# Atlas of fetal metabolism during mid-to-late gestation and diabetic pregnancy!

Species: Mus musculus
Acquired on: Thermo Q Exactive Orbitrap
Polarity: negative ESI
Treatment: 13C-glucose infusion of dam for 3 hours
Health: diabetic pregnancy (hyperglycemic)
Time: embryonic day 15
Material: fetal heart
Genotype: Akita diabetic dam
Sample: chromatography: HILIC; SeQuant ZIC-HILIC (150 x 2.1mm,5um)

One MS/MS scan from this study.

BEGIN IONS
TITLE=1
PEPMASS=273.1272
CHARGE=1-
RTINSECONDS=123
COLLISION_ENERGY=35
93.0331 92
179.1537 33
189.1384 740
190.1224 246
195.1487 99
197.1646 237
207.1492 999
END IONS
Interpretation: Candidate ion formulas, none certain: C12H21N2O3S-, score 0.19. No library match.
